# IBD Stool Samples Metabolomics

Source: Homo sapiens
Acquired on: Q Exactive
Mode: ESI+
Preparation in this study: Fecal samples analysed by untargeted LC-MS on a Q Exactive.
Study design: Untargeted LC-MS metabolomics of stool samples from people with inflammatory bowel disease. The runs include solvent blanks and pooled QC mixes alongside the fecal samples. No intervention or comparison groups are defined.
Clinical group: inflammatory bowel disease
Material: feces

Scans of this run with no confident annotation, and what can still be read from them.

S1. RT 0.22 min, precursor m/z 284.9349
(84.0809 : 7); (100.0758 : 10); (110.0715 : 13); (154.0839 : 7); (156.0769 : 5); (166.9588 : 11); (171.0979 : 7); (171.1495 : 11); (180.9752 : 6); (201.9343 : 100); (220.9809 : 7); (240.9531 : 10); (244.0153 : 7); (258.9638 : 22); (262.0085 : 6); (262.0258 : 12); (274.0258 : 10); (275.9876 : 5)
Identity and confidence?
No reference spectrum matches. No confident formula. Low-mass fragments fit 84.0809 C5H10N+.

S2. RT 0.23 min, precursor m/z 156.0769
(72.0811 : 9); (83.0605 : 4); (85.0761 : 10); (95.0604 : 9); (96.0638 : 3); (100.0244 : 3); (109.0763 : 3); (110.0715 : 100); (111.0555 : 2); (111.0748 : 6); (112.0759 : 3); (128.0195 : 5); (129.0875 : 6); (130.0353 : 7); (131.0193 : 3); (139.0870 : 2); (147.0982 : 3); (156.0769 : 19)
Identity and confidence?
[M+H]+ of C6H9N3O2, probably histidine, NC(Cc1c[nH]cn1)C(=O)O. Class: Carboxylic acids and derivatives.
Chance of each structure for C6H9N3O2 [M+H]+: histidine, NC(Cc1c[nH]cn1)C(=O)O, p=0.79; something else, p=0.21
Fragment ions: 156.0769 = C6H10N3O2+ precursor; 110.0715 = C5H8N3+ histidine immonium; 95.0604 = C5H7N2+ (CH3NO2 lost); 85.0761 = C4H9N2+ (C2HNO2 lost); 72.0811 = C4H10N+ (C2N2O2 lost)

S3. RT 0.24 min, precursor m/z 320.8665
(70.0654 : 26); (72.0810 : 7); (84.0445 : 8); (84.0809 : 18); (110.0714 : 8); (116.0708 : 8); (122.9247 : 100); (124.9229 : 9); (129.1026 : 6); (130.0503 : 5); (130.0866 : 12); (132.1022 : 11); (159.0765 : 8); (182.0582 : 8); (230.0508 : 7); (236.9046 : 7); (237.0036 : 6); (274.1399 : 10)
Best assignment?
Likely inorganic or metal-containing ion. This scan alone may not settle the call.
